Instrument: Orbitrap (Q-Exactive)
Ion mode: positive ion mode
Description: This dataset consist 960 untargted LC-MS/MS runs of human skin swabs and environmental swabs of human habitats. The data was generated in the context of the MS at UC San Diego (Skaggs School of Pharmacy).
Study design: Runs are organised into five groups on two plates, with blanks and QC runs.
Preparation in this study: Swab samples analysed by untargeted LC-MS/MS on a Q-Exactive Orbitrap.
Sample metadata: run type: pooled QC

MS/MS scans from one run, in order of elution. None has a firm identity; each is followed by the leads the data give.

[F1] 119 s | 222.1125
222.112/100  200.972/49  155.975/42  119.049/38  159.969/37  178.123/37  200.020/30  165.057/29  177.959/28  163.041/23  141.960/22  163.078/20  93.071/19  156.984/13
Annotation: The ion is C12H16NO3+. Much of the strong signal is not assigned to this ion.

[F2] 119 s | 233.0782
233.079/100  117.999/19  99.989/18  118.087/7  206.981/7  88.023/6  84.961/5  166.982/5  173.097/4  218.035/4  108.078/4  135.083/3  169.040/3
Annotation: The ion is C11H14NaO4+. This ion alone may not settle the call.

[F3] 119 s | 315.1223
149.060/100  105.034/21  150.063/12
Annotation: Likely Diethylene glycol dibenzoate, O=C(OCCOCCOC(=O)c1ccccc1)c1ccccc1 or a close isomer (C18H18O5, [M+H]+). Confidence 0.89.
Structure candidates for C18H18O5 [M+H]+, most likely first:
  Diethylene glycol dibenzoate, O=C(OCCOCCOC(=O)c1ccccc1)c1ccccc1, p=42%
  something else, p=58%
Peaks:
  149.060: C9H9O2+
  105.034: C7H5O+

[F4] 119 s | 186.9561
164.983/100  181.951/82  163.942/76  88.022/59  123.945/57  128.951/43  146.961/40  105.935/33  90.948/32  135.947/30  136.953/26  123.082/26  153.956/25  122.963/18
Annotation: Likely inorganic or metal-containing ion. Confidence 0.80.

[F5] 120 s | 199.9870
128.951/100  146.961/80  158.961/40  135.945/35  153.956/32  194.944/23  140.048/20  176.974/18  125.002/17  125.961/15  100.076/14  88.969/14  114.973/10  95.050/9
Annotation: Likely inorganic or metal-containing ion. Confidence 0.80.

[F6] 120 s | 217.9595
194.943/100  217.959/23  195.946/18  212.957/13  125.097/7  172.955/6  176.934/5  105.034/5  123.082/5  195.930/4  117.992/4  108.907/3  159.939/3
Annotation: Likely inorganic or metal-containing ion. Confidence 0.80.

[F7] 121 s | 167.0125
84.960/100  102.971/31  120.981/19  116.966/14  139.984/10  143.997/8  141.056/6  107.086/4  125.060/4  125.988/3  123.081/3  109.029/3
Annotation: Likely inorganic or metal-containing ion. Confidence 0.80.

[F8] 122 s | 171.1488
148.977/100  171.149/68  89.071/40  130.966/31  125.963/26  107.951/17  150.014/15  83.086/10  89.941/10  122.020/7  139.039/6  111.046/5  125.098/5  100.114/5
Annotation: The ion is C9H19N2O+. This scan alone may not settle the call. Much of the strong signal is not assigned to this ion.

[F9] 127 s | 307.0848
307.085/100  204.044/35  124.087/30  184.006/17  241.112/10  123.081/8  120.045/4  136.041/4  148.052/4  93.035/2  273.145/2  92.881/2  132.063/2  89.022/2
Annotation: Likely Cc1cc(C)nc(NS(=O)(=O)c2ccc(NC=O)cc2)n1 (C13H14N4O3S, [M+H]+). Confidence 0.72.
Structure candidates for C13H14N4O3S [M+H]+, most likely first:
  Cc1cc(C)nc(NS(=O)(=O)c2ccc(NC=O)cc2)n1, p=72%
  something else, p=28%
Peaks:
  307.085: C13H15N4O3S+ (precursor)
  204.044: C6H10N3O3S+
  184.006: C7H6NO3S+ (piece *S(=O)(=O)c1ccc(NC=O)cc1)
  148.052: C9H8O2+•
  124.087: C6H10N3+ (piece *Nc1nc(C)cc(C)n1)
  123.081: C8H11O+
  120.045: C7H6NO+ (piece *c1ccc(NC=O)cc1)

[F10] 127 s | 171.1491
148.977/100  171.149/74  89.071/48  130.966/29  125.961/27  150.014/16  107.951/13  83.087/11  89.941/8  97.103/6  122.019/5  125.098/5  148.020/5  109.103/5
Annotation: Best ion formula, uncertain: C9H19N2O+. Much of the strong signal is not assigned to this ion.

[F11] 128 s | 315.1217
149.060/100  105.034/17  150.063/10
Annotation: Likely Diethylene glycol dibenzoate, O=C(OCCOCCOC(=O)c1ccccc1)c1ccccc1 or a close isomer (C18H18O5, [M+H]+). Confidence 0.89.
Structure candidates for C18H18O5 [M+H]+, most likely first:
  Diethylene glycol dibenzoate, O=C(OCCOCCOC(=O)c1ccccc1)c1ccccc1, p=42%
  something else, p=58%
Peaks:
  149.060: C9H9O2+
  105.034: C7H5O+

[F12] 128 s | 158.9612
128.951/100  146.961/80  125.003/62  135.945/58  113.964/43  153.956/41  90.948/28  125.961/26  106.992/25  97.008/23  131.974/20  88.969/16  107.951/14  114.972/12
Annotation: Likely inorganic or metal-containing ion. Confidence 0.80.

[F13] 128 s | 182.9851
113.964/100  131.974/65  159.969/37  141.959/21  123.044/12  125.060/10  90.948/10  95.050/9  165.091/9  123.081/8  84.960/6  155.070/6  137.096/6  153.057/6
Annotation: Reads as iron adduct ion (FeC5H7N2O2+). This scan alone may not settle the call. Confidence 0.92.

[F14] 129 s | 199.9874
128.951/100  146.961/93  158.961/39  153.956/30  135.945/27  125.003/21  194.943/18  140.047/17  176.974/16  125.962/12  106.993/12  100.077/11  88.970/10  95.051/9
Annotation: Likely inorganic or metal-containing ion. Confidence 0.80.

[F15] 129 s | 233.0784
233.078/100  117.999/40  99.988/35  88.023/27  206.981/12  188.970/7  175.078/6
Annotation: The ion is C11H14NaO4+. This ion alone may not settle the call. Much of the strong signal is not assigned to this ion.

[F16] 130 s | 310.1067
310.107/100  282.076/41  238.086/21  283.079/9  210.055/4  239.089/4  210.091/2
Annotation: Best ion formula, uncertain: C18H16NO4+. Confidence 0.58.
Peaks:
  310.107: C18H16NO4+ (precursor)
  282.076: C16H12NO4+
  238.086: C15H12NO2+
  210.055: C13H8NO2+

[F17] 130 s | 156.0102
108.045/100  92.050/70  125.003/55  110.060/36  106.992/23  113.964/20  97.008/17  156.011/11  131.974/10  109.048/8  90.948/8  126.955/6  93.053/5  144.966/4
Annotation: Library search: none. No confident formula. Precursor loses C3H6 to 113.964. Low-mass fragments fit 108.045 C6H6NO+, 92.050 C6H6N+.

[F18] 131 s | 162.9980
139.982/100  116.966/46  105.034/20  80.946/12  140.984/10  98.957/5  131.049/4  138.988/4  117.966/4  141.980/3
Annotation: Likely inorganic or metal-containing ion. Confidence 0.80.

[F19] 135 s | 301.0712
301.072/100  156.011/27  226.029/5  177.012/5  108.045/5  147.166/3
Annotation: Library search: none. No confident formula. Low-mass fragments fit 108.045 C6H6NO+.

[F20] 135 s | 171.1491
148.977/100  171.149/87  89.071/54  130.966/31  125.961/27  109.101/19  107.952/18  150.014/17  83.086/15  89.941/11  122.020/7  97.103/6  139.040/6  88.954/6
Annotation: Best ion formula, uncertain: C9H19N2O+. Much of the strong signal is not assigned to this ion.

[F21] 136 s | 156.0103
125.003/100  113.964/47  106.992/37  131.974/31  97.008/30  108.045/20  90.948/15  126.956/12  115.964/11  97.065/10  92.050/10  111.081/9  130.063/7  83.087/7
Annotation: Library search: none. No confident formula. Precursor loses C3H6 to 113.964. Low-mass fragments fit 108.045 C6H6NO+, 92.050 C6H6N+.

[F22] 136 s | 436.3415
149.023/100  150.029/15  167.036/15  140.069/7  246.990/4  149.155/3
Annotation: Ion C26H46NO4+, likely [M+NH4]+ of C26H42O4; structure open. Confidence 0.84.
Structure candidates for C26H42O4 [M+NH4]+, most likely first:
  Dinonyl phthalate, CCCCCCCCCOC(=O)c1ccccc1C(=O)OCCCCCCCCC, p=10%
  dinonan-2-yl benzene-1,3-dicarboxylate, CCCCCCCC(C)OC(=O)c1cccc(C(=O)OC(C)CCCCCCC)c1, p=3%
  Di(2,6-dimethyl-4-heptyl) phthalate, CC(C)CC(CC(C)C)OC(=O)c1ccccc1C(=O)OC(CC(C)C)CC(C)C, p=3%
  something else, p=84%
Peaks:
  149.023: C8H5O3+

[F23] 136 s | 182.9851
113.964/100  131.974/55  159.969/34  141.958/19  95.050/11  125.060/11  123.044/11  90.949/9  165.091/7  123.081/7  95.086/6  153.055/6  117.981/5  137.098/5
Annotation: Reads as iron adduct ion (FeC5H7N2O2+). This scan alone may not settle the call. Confidence 0.92.

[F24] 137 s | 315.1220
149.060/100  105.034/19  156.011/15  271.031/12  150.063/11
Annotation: Likely Diethylene glycol dibenzoate, O=C(OCCOCCOC(=O)c1ccccc1)c1ccccc1 or a close isomer (C18H18O5, [M+H]+). Confidence 0.88.
Structure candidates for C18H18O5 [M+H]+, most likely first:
  Diethylene glycol dibenzoate, O=C(OCCOCCOC(=O)c1ccccc1)c1ccccc1, p=42%
  something else, p=58%
Peaks:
  149.060: C9H9O2+
  105.034: C7H5O+

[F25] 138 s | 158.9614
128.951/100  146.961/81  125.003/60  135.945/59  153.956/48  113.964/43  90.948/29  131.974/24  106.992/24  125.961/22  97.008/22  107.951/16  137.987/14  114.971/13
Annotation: Likely inorganic or metal-containing ion. Confidence 0.80.

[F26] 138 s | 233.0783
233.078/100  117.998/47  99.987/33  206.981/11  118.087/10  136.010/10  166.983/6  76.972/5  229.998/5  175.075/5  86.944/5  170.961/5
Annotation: The ion is C11H14NaO4+. This ion alone may not settle the call.

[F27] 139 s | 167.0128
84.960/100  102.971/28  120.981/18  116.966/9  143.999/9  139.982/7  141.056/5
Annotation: Likely inorganic or metal-containing ion. Confidence 0.80.

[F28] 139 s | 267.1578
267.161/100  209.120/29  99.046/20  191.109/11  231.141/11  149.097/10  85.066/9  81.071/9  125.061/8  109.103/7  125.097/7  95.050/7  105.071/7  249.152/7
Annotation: The ion is C15H23O4+. This scan alone may not settle the call.

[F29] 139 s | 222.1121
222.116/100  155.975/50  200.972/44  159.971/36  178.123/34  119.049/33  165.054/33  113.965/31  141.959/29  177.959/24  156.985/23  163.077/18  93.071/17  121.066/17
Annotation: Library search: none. No confident formula. Precursor loses CO2 to 178.123.
